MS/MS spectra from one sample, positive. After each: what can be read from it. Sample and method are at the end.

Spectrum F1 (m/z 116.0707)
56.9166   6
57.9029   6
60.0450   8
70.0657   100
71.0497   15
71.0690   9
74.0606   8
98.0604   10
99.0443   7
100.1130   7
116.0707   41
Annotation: C5H10NO2+; most likely C5H9NO2 as [M+H]+. No structure assigned. Confidence 0.80. Retention 23.1 min. Collision energy 30.
Peaks: m/z 116.0707 C5H10NO2+ precursor | m/z 99.0443 C5H7O2+ (NH3 lost) | m/z 98.0604 C5H8NO+ (H2O lost) | m/z 74.0606 C3H8NO+ (C2H2O lost) | m/z 71.0497 C4H7O+ (CH3NO lost) | m/z 70.0657 C4H8N+ (CH2O2 lost) | m/z 60.0450 C2H6NO+ (C3H4O lost)
Structure candidates for C5H9NO2 [M+H]+, most likely first: 4-aminopent-4-enoic acid, C=C(N)CCC(=O)O, p=0.12 | 6-aminooxan-2-one, NC1CCCC(=O)O1, p=0.04 | Proline, O=C(O)C1CCCN1, p=0.03 | something else, p=0.81

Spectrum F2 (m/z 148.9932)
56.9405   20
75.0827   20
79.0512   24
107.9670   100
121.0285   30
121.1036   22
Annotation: Likely inorganic or metal-containing ion. A better scan would help confirm this. Confidence 0.78. Retention 22.8 min. Collision energy 30.

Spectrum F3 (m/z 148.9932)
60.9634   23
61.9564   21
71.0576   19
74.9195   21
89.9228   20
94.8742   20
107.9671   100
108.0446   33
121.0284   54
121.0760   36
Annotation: Likely inorganic or metal-containing ion. A better scan would help confirm this. Confidence 0.78. Retention 22.4 min. Collision energy 30.

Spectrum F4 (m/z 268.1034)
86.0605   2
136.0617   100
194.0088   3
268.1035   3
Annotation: Tentatively Adenosine, Nc1ncnc2c1ncn2C1OC(CO)C(O)C1O (C10H13N5O4, [M+H]+). Class: Purine nucleosides. Confidence 0.64. Retention 22.3 min. Collision energy 30.
Peaks: m/z 268.1035 C10H14N5O4+ precursor | m/z 136.0617 C5H6N5+
Structure candidates for C10H13N5O4 [M+H]+, most likely first: Adenosine, Nc1ncnc2c1ncn2C1OC(CO)C(O)C1O, p=0.64 | something else, p=0.36

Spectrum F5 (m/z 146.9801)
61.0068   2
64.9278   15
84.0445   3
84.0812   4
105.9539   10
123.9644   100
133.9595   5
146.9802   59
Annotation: Likely magnesium adduct ion: MgC2H4N2O2Cl+. Confidence 0.69. Retention 22.9 min. Collision energy 30.

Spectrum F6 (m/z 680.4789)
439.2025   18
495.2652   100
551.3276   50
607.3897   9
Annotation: [M+NH4]+ of C42H63O4P; a weak lead is Tris(2,4-di-tert-butylphenyl)phosphate, CC(C)(C)c1ccc(OP(=O)(Oc2ccc(C(C)(C)C)cc2C(C)(C)C)Oc2ccc(C(C)(C)C)cc2C(C)(C)C)c(C(C)(C)C)c1 or something close to it. Class: Organic phosphoric acids and derivatives. Confidence 0.63. Retention 22.1 min. Collision energy 30.
Peaks: m/z 607.3897 C38H56O4P+ (C4H11N lost) | m/z 551.3276 C34H48O4P+ | m/z 495.2652 C30H40O4P+ | m/z 439.2025 C26H32O4P+
Structure candidates for C42H63O4P [M+NH4]+, most likely first: Tris(2,4-di-tert-butylphenyl)phosphate, CC(C)(C)c1ccc(OP(=O)(Oc2ccc(C(C)(C)C)cc2C(C)(C)C)Oc2ccc(C(C)(C)C)cc2C(C)(C)C)c(C(C)(C)C)c1, p=0.32 | something else, p=0.68

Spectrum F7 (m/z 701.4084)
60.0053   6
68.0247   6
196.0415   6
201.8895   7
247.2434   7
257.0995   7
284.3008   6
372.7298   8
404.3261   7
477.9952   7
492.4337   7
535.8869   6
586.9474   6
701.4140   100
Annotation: Composition C42H63KO4P+; not identified further. This ion alone may not settle the call. Retention 22.4 min. Collision energy 30.

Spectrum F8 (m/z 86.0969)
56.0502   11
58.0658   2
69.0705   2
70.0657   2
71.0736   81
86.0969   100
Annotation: Best ion formula, uncertain: C5H12N+. Confidence 0.84. Retention 22.8 min. Collision energy 30.
Peaks: m/z 86.0969 C5H12N+ precursor | m/z 56.0502 C3H6N+ (C2H6 lost)
Structure candidates, most likely first: n,n,n-trimethylethenaminium, C=C[N+](C)(C)C as [M]+, p=0.17 | diethyl(methanidylidene)azanium, [CH-]=[N+](CC)CC as [M+H]+, p=0.07 | N-ethenyl-N-methylethanamine, C=CN(C)CC as [M+H]+, p=0.03 | something else, p=0.73

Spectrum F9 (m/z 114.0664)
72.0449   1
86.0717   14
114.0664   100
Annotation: [M+H]+ of C4H7N3O; a weak lead is Creatinine, CN1CC(=O)NC1=N or something close to it. Confidence 0.68. Retention 22.3 min. Collision energy 30.
Peaks: m/z 114.0664 C4H8N3O+ precursor | m/z 86.0717 C3H8N3+ (CO lost) | m/z 72.0449 C3H6NO+ (CH2N2 lost)
Structure candidates for C4H7N3O [M+H]+, most likely first: Creatinine, CN1CC(=O)NC1=N, p=0.34 | something else, p=0.66

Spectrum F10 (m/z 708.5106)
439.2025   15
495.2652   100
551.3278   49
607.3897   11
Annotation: Candidate ion formulas, none certain: C44H71NO4P+ 0.32. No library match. Retention 22.7 min. Collision energy 30.

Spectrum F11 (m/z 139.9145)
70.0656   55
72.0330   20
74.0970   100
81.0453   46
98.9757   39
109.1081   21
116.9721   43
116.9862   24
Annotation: Formula: undetermined. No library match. Retention 22.9 min. Collision energy 30.

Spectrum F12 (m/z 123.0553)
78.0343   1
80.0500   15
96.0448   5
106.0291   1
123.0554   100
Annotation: Tentatively Nicotinamide, NC(=O)c1cccnc1 (C6H6N2O, [M+H]+). Class: Pyridines and derivatives. Confidence 0.65. Retention 22.3 min. Collision energy 30.
Peaks: m/z 123.0554 C6H7N2O+ precursor | m/z 106.0291 C6H4NO+ (NH3 lost) | m/z 96.0448 C5H6NO+ (HCN lost) | m/z 80.0500 C5H6N+ (HNCO lost) | m/z 78.0343 C5H4N+ (CH3NO lost)
Structure candidates for C6H6N2O [M+H]+, most likely first: Nicotinamide, NC(=O)c1cccnc1, p=0.65 | something else, p=0.35

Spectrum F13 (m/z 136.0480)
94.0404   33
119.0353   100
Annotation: Composition C4H7N3NaO+; not identified further. This ion alone may not settle the call. The spectrum may be mixed. Retention 22.5 min. Collision energy 30.

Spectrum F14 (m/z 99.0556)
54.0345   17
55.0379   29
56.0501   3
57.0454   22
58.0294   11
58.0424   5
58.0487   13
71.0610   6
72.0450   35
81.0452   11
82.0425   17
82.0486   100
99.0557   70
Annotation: Neutral losses: H2O to 81.0452, HCN to 72.0450, C2H2O to 57.0454, CH3NO to 54.0345. Fragments with one fitting formula: 81.0452 C4H5N2+. Formula: undetermined. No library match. Retention 23.0 min. Collision energy 30.

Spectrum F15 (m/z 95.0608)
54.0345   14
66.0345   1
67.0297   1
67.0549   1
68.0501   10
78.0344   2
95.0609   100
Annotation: Neutral losses: NH3 to 78.0344, HCN to 68.0501. Formula: undetermined. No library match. Retention 23.0 min. Collision energy 30.

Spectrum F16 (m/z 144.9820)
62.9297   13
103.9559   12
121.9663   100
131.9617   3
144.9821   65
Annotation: Likely inorganic or metal-containing ion. Confidence 0.80. Retention 23.0 min. Collision energy 30.

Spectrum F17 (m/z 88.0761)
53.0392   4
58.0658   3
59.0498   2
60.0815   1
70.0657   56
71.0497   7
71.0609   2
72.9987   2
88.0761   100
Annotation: Neutral losses: NH3 to 71.0497, H2O to 70.0657. Formula: undetermined. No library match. Retention 22.2 min. Collision energy 30.

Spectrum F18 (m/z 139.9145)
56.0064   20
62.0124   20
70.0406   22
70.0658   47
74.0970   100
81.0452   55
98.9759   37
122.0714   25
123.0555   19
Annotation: Formula: undetermined. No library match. Retention 22.5 min. Collision energy 30.

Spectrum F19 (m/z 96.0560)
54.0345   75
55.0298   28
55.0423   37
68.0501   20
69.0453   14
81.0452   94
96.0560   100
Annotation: Fragments with one fitting formula: 81.0452 C4H5N2+. Formula: undetermined. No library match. The spectrum may be mixed. Retention 23.1 min. Collision energy 30.

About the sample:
Sample origin: Mus musculus
Mass spectrometer: Thermo Q Exactive HF-X Orbitrap
Method: HILIC positive mode
Extract: acetonitrile/methanol/water 4/4/2
Treatment: fasting 18 h
Genotype: hepatic Pptc7 knockout
Material: Liver
Project: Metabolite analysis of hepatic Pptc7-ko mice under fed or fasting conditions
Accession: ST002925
